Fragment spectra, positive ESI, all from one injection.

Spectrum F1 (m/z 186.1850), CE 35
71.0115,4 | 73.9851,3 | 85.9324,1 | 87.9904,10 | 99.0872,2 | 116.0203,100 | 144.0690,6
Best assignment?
Tentative composition C11H24NO+. This scan alone may not settle the call. Some main peaks are unassigned, so the spectrum may be mixed. tR 76.6 min.

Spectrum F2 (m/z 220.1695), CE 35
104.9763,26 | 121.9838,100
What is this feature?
Tentative composition C14H22NO+. This scan alone may not settle the call. Some main peaks are unassigned, so the spectrum may be mixed. tR 75.7 min.

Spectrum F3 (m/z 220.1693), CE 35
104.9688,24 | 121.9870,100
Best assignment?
Tentative composition C14H22NO+. This scan alone may not settle the call. Some main peaks are unassigned, so the spectrum may be mixed. tR 75.8 min.

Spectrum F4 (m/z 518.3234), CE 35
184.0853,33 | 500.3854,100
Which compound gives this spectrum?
Tentative composition C26H49NO7P+. This scan alone may not settle the call. Some main peaks are unassigned, so the spectrum may be mixed. tR 77.1 min.

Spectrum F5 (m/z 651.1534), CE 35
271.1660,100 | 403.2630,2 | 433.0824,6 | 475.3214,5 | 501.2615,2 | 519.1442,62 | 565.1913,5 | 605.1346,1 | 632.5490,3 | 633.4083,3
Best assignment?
Tentative formulas, best first: C40H25F2N2O3S+ (score 0.21, explains 73%). tR 74.6 min.

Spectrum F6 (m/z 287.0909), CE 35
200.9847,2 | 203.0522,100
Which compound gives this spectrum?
Tentative composition C16H15O5+. This scan alone may not settle the call. Some main peaks are unassigned, so the spectrum may be mixed. tR 75.3 min.

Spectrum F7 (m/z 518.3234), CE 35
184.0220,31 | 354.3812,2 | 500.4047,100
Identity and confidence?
Tentative composition C26H49NO7P+. This scan alone may not settle the call. Some main peaks are unassigned, so the spectrum may be mixed. tR 77.1 min.

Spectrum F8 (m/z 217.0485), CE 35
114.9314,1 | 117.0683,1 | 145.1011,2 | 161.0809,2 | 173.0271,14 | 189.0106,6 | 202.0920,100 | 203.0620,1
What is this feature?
Tentative composition C12H9O4+. This scan alone may not settle the call. Some main peaks are unassigned, so the spectrum may be mixed. tR 73.4 min.

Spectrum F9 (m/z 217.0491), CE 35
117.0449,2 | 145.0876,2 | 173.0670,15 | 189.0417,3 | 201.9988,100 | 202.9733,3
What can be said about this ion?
Tentative composition C12H9O4+. This scan alone may not settle the call. Some main peaks are unassigned, so the spectrum may be mixed. tR 71.6 min.

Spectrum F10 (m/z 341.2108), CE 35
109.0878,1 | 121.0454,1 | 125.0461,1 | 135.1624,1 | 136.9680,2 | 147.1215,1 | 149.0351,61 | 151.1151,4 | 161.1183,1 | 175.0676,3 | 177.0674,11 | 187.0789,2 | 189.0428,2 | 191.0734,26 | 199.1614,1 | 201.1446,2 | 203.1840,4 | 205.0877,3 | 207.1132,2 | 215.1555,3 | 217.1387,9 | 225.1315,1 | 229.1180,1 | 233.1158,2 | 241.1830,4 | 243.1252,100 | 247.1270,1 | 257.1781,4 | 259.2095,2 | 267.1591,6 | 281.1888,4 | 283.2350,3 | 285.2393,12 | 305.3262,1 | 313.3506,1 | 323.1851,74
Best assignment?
Tentative composition C22H29O3+. This ion alone may not settle the call. Some main peaks are unassigned, so the spectrum may be mixed. tR 78.2 min.

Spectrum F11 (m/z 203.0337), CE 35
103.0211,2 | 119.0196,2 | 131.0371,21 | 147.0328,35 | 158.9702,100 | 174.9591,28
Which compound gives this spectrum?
Tentative composition C11H7O4+. Possibly formed in the source. Some main peaks are unassigned, so the spectrum may be mixed. tR 75.6 min.

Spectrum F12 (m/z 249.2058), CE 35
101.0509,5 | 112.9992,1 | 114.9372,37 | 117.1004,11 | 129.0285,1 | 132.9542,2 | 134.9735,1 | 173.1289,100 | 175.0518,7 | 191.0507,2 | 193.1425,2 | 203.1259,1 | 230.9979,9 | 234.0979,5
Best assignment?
Reads as inorganic or metal-containing ion. This scan alone may not settle the call. tR 72.5 min.

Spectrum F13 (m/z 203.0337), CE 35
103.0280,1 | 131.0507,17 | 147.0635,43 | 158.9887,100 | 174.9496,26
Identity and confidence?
Tentative composition C11H7O4+. Possibly formed in the source. Some main peaks are unassigned, so the spectrum may be mixed. tR 75.2 min.

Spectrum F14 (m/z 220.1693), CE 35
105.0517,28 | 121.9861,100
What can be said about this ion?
Tentative composition C14H22NO+. This scan alone may not settle the call. Some main peaks are unassigned, so the spectrum may be mixed. tR 75.7 min.

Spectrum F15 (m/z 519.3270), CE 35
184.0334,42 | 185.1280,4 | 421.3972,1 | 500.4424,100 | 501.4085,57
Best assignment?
Tentative composition C26H49NO7P+. The selected precursor is its M+1 isotope peak. tR 77.2 min.

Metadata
Listed for the study as a whole: Petroselinum crispum, blank sample
Instrument: LTQ-FT (Thermo Fisher Scientific)
Sample: tissue: shoot; organism: Petroselinum crispum; treatment: cultivation shelf grown, 34S labeled; cultivar: Paramount
Dataset: LC-MS analysis of parsley
